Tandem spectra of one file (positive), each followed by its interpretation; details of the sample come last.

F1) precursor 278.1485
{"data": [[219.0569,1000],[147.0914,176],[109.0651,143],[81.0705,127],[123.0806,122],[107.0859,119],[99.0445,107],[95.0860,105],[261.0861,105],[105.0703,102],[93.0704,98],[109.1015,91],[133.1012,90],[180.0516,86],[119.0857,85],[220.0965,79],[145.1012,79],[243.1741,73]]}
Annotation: By mass alone: 145.1012 C11H13+, 133.1012 C10H13+, 123.0806 C8H11O+, 119.0857 C9H11+, 109.1015 C8H13+, 109.0651 C7H9O+, 107.0859 C8H11+, 105.0703 C8H9+, 99.0445 C5H7O2+, 95.0860 C7H11+, 93.0704 C7H9+, 81.0705 C6H9+. Retention 8.7 min.

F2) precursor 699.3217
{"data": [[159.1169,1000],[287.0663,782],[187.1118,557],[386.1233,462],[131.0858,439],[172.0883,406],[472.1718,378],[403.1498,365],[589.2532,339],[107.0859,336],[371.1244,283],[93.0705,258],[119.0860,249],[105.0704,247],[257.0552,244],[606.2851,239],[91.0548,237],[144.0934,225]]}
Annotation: Ion formula probably C34H51O15+. Estimated probability 0.60. Retention 8.7 min.
Fragment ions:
  187.1118: C13H15O+
  172.0883: C12H12O+•
  159.1169: C12H15+
  144.0934: C11H12+•
  131.0858: C10H11+
  119.0860: C9H11+
  107.0859: C8H11+
  105.0704: C8H9+
  93.0705: C7H9+
  91.0548: C7H7+

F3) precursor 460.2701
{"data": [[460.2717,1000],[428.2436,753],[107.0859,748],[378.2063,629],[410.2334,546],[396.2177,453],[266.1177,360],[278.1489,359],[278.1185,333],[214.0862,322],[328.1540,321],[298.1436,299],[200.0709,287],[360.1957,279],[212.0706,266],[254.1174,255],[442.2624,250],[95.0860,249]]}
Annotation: Ranked ion formulas (unconfirmed): C26H38NO6+ 0.82. If C26H38NO6+: fragment formulas: 428.2436 C25H34NO5+, 410.2334 C25H32NO4+, 396.2177 C24H30NO4+, 378.2063 C24H28NO3+, 360.1957 C24H26NO2+, 328.1540 C19H22NO4+, 298.1436 C18H20NO3+, 254.1174 C16H16NO2+, 214.0862 C13H12NO2+, 212.0706 C13H10NO2+, 200.0709 C12H10NO2+, 107.0859 C8H11+, 95.0860 C7H11+. Precursor loses CH4O to 428.2436. Retention 8.7 min.

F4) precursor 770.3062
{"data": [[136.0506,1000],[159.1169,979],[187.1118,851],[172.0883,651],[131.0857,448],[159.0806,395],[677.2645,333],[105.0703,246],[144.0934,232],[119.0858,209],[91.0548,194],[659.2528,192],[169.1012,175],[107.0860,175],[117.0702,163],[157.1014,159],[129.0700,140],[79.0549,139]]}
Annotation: By mass alone: 169.1012 C13H13+, 159.1169 C12H15+, 157.1014 C12H13+, 131.0857 C10H11+, 129.0700 C10H9+, 119.0858 C9H11+, 117.0702 C9H9+, 107.0860 C8H11+, 105.0703 C8H9+, 91.0548 C7H7+. Retention 8.7 min.

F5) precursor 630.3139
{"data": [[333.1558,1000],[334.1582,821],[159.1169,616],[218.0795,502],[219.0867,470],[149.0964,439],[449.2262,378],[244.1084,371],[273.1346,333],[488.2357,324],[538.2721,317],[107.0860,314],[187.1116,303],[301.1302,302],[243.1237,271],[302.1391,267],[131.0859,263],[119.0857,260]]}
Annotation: By mass alone: 159.1169 C12H15+, 149.0964 C10H13O+, 131.0859 C10H11+, 119.0857 C9H11+, 107.0860 C8H11+. Retention 8.7 min.

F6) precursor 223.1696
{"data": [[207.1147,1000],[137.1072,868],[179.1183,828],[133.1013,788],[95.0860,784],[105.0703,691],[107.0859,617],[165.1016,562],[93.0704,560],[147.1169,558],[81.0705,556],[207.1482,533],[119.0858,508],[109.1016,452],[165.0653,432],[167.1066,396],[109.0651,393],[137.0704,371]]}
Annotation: Ion formula probably C14H23O2+. Estimated probability 0.87. Retention 8.7 min.
Candidates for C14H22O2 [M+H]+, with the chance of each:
  0.13 Rishitin, C=C(C)C1CCC2=C(C1)C(C)C(O)C(O)C2
  0.05 7-(3-oxobutyl)-2-propan-2-ylbicyclo[4.1.0]heptan-3-one, CC(=O)CCC1C2CCC(=O)C(C(C)C)C12
  0.04 C=C(C)C1CCC2(C)CCC(=O)CC2(O)C1
  0.78 other
Fragment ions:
  167.1066: C10H15O2+ (C4H8 lost)
  147.1169: C11H15+ (C3H8O2 lost)
  133.1013: C10H13+ (C4H10O2 lost)
  119.0858: C9H11+
  109.1016: C8H13+
  109.0651: C7H9O+
  107.0859: C8H11+
  105.0703: C8H9+
  95.0860: C7H11+
  93.0704: C7H9+
  81.0705: C6H9+

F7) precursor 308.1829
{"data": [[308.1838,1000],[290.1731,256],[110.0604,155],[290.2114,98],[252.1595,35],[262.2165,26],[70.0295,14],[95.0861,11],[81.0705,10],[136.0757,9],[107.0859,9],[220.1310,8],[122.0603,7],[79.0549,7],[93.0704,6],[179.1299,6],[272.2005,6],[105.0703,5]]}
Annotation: Precursor loses H2O to 290.1731. By mass alone: 110.0604 C6H8NO+. Retention 8.8 min.

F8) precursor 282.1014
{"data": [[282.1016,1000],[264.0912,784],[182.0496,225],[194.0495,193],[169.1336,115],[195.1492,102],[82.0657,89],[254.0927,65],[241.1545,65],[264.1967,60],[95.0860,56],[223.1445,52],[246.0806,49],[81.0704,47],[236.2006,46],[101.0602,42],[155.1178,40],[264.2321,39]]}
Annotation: Precursor loses H2O to 264.0912. By mass alone: 155.1178 C8H15N2O+, 101.0602 C5H9O2+, 95.0860 C7H11+, 82.0657 C5H8N+, 81.0704 C6H9+. Retention 8.8 min.

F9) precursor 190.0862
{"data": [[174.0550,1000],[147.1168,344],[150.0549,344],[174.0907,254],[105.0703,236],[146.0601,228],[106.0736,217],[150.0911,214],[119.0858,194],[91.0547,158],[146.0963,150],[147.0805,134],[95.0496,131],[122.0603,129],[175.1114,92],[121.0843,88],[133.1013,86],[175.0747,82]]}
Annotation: Ion C11H12NO2+, likely [M+H]+ of C11H11NO2; structure open. Estimated probability 0.84. Retention 8.8 min.
Candidates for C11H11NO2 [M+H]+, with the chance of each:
  0.18 backebergine, COc1cc2ccncc2cc1OC
  0.03 3,3-dimethylindole-6-carboxylic acid, CC1(C)C=Nc2cc(C(=O)O)ccc21
  0.79 other
Fragment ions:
  174.0550: C10H8NO2+ (CH4 lost)
  150.0549: C8H8NO2+ (C3H4 lost)
  147.0805: C10H11O+ (HNCO lost)
  146.0963: C10H12N+ (CO2 lost)
  146.0601: C9H8NO+ (C2H4O lost)
  122.0603: C7H8NO+ (C4H4O lost)
  119.0858: C9H11+ (C2HNO2 lost)
  105.0703: C8H9+ (C3H3NO2 lost)
  95.0496: C6H7O+ (C5H5NO lost)
  91.0547: C7H7+ (C4H5NO2 lost)

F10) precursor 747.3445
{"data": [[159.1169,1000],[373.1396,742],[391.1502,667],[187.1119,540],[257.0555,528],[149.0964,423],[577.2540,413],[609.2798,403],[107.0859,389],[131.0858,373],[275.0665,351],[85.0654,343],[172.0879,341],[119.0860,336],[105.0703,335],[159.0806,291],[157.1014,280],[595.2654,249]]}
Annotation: By mass alone: 159.1169 C12H15+, 157.1014 C12H13+, 149.0964 C10H13O+, 131.0858 C10H11+, 119.0860 C9H11+, 107.0859 C8H11+, 105.0703 C8H9+. Retention 8.8 min.

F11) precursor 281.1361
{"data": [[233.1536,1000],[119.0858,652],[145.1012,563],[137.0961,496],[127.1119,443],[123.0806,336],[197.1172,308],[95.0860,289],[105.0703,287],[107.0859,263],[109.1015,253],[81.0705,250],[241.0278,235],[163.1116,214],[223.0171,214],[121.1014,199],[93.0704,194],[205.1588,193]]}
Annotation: By mass alone: 145.1012 C11H13+, 137.0961 C9H13O+, 127.1119 C8H15O+, 123.0806 C8H11O+, 121.1014 C9H13+, 119.0858 C9H11+, 109.1015 C8H13+, 107.0859 C8H11+, 105.0703 C8H9+, 95.0860 C7H11+, 93.0704 C7H9+, 81.0705 C6H9+. Retention 8.8 min.

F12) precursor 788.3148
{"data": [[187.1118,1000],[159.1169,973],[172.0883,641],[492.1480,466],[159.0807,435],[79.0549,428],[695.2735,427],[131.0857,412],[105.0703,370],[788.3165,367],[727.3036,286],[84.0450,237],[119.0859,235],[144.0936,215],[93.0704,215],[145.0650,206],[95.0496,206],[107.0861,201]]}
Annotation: By mass alone: 159.1169 C12H15+, 131.0857 C10H11+, 119.0859 C9H11+, 107.0861 C8H11+, 105.0703 C8H9+, 95.0496 C6H7O+, 93.0704 C7H9+. Retention 8.8 min.

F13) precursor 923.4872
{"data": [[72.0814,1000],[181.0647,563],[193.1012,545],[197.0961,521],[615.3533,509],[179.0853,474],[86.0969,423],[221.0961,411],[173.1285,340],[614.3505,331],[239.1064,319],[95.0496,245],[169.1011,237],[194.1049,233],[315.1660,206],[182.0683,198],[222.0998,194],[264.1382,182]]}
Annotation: By mass alone: 173.1285 C8H17N2O2+, 169.1011 C13H13+, 95.0496 C6H7O+, 86.0969 C5H12N+. Retention 8.8 min.

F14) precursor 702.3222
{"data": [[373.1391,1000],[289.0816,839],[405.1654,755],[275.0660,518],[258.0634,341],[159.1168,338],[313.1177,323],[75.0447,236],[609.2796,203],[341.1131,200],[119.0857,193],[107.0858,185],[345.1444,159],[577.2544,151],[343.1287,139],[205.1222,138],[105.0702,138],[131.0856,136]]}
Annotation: Ranked ion formulas (unconfirmed): C31H54NNaO13P+ 0.57. Top candidate: [M+Na]+ of C31H54NO13P. If C31H54NNaO13P+: fragments: 609.2796 C29H47NaO10P+, 405.1654 C16H31NaO8P+, 373.1391 C15H27NaO7P+, 345.1444 C14H27NaO6P+, 343.1287 C14H25NaO6P+, 341.1131 C14H23NaO6P+, 313.1177 C13H23NaO5P+, 289.0816 C10H19NaO6P+, 275.0660 C9H17NaO6P+, 205.1222 C13H17O2+, 159.1168 C12H15+, 131.0856 C10H11+, 119.0857 C9H11+, 107.0858 C8H11+, 105.0702 C8H9+, 75.0447 C3H7O2+. Retention 8.8 min.

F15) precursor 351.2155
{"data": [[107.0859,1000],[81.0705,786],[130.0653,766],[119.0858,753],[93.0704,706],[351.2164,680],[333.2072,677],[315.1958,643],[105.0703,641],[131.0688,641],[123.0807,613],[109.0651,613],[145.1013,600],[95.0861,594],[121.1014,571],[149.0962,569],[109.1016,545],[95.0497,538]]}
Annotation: Ion formula probably C20H31O5+. Estimated probability 0.75. Retention 8.8 min.
Fragment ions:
  351.2164: C20H31O5+ (precursor)
  333.2072: C20H29O4+ (H2O lost)
  315.1958: C20H27O3+ (2 H2O lost)
  149.0962: C10H13O+
  145.1013: C11H13+
  123.0807: C8H11O+
  121.1014: C9H13+
  119.0858: C9H11+
  109.1016: C8H13+
  109.0651: C7H9O+
  107.0859: C8H11+
  105.0703: C8H9+
  95.0861: C7H11+
  95.0497: C6H7O+
  93.0704: C7H9+
  81.0705: C6H9+

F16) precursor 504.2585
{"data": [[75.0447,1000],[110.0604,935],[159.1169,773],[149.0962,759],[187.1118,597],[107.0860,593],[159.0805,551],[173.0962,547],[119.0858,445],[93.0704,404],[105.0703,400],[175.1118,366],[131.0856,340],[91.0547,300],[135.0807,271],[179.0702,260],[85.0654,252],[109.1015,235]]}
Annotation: Ion C27H38NO8+, likely [M+H]+ of C27H37NO8; structure open. A better scan would help confirm this. Estimated probability 0.73. Retention 8.8 min.
Candidates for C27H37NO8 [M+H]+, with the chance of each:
  0.21 COC1CCC=C(C)C(=O)NC2=CC(=O)C(O)=C(C2=O)C2OC(C(C)C=C(C)C1O)C(OC)CC2C
  0.79 other
Fragment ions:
  187.1118: C13H15O+
  179.0702: C10H11O3+
  175.1118: C12H15O+
  173.0962: C12H13O+
  159.1169: C12H15+
  159.0805: C11H11O+
  149.0962: C10H13O+
  135.0807: C9H11O+
  131.0856: C10H11+
  119.0858: C9H11+
  110.0604: C6H8NO+
  109.1015: C8H13+
  107.0860: C8H11+
  105.0703: C8H9+
  93.0704: C7H9+
  91.0547: C7H7+
  85.0654: C5H9O+
  75.0447: C3H7O2+

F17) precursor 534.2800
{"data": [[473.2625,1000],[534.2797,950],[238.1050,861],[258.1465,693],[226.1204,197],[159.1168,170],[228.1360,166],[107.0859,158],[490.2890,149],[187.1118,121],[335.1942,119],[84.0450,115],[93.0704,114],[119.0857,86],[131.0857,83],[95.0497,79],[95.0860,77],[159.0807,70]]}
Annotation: By mass alone: 159.1168 C12H15+, 131.0857 C10H11+, 119.0857 C9H11+, 107.0859 C8H11+, 95.0860 C7H11+, 95.0497 C6H7O+, 93.0704 C7H9+, 84.0450 C4H6NO+. Retention 8.9 min.

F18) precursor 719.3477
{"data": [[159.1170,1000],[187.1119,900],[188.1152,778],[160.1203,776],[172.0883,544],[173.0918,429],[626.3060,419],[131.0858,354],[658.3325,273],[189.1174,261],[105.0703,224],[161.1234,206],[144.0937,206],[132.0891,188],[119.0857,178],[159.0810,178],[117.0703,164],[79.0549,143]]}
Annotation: By mass alone: 159.1170 C12H15+, 131.0858 C10H11+, 119.0857 C9H11+, 117.0703 C9H9+, 105.0703 C8H9+. Retention 8.9 min.

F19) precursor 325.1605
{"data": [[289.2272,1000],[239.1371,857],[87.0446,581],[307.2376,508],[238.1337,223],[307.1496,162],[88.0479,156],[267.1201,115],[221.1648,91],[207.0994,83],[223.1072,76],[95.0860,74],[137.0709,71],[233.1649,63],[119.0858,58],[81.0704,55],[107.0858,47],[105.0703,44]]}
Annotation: Precursor loses H2O to 307.1496. By mass alone: 119.0858 C9H11+, 95.0860 C7H11+, 87.0446 C4H7O2+, 81.0704 C6H9+. Retention 8.9 min.

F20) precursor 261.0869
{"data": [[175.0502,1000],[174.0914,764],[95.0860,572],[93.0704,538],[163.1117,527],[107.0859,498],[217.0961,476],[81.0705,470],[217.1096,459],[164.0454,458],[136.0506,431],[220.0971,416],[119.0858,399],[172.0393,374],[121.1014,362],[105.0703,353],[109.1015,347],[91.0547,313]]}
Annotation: Ion formula probably C13H13N2O4+. This spectrum alone may not be enough to confirm it. Estimated probability 0.64. Retention 8.9 min.
Fragment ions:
  175.0502: C9H7N2O2+ (C4H6O2 lost)
  174.0914: C11H12NO+ (C2HNO3 lost)
  172.0393: C10H6NO2+ (C3H7NO2 lost)
  119.0858: C9H11+
  105.0703: C8H9+
  93.0704: C7H9+
  91.0547: C7H7+
  81.0705: C6H9+

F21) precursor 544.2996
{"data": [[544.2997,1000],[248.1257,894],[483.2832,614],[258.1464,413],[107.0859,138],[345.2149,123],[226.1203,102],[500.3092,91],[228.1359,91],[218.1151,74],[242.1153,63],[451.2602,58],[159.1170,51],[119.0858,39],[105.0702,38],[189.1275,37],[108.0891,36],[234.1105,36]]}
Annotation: By mass alone: 159.1170 C12H15+, 107.0859 C8H11+. Retention 8.9 min.

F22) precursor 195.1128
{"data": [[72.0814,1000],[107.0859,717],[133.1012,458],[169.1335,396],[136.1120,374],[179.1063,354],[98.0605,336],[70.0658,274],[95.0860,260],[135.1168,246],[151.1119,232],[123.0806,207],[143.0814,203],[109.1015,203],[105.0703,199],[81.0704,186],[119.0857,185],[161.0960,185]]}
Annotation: Ion formula probably C10H15N2O2+. Estimated probability 0.77. Retention 8.9 min.
Fragment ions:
  143.0814: C6H11N2O2+ (C4H4 lost)
  136.1120: C9H14N+ (CHNO2 lost)
  123.0806: C8H11O+ (C2H4N2O lost)
  119.0857: C9H11+ (CH4N2O2 lost)
  109.1015: C8H13+ (C2H2N2O2 lost)
  107.0859: C8H11+ (C2H4N2O2 lost)
  105.0703: C8H9+ (C2H6N2O2 lost)
  98.0605: C5H8NO+ (C5H7NO lost)
  95.0860: C7H11+
  81.0704: C6H9+
  72.0814: C4H10N+
  70.0658: C4H8N+

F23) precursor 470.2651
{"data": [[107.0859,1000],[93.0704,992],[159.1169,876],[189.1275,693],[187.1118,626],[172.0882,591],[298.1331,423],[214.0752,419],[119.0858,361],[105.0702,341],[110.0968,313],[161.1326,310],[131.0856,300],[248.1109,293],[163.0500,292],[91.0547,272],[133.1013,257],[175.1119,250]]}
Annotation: By mass alone: 163.0500 C8H7N2O2+, 161.1326 C12H17+, 159.1169 C12H15+, 133.1013 C10H13+, 131.0856 C10H11+, 119.0858 C9H11+, 110.0968 C7H12N+, 107.0859 C8H11+, 105.0702 C8H9+, 93.0704 C7H9+, 91.0547 C7H7+. Retention 8.9 min.

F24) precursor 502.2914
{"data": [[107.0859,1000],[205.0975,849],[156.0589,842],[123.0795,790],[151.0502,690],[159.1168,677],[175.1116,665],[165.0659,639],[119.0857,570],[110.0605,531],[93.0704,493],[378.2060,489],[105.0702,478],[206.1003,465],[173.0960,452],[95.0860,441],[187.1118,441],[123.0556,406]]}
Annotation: By mass alone: 173.0960 C12H13O+, 159.1168 C12H15+, 123.0556 C6H7N2O+, 119.0857 C9H11+, 110.0605 C6H8NO+, 107.0859 C8H11+, 105.0702 C8H9+, 95.0860 C7H11+, 93.0704 C7H9+. Retention 8.9 min.

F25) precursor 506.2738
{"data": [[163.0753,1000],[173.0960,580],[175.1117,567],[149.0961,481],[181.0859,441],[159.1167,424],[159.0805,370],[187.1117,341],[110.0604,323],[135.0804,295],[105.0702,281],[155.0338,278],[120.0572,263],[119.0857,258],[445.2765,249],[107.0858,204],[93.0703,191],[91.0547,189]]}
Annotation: Ranked ion formulas (unconfirmed): C27H40NO8+ 0.24. By mass alone: 173.0960 C12H13O+, 159.1167 C12H15+, 159.0805 C11H11O+, 155.0338 C7H7O4+, 149.0961 C10H13O+, 135.0804 C9H11O+, 119.0857 C9H11+, 110.0604 C6H8NO+, 107.0858 C8H11+, 105.0702 C8H9+, 93.0703 C7H9+, 91.0547 C7H7+. Retention 8.9 min.

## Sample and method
Species: Streptomyces sp. 11-1-2
Mass spectrometer: Q Exactive
Run details: time: 14 days; medium: yeast extract-malt extract-starch agar; material: agar culture ethyl acetate extract; strain: 11-1-2; genotype: wild type
Dataset: Metabolomics of plant pathogen Streptomyces sp. 11-1-2
Tags: Streptomyces, Phytotoxin, Plant pathogen, metabolomics
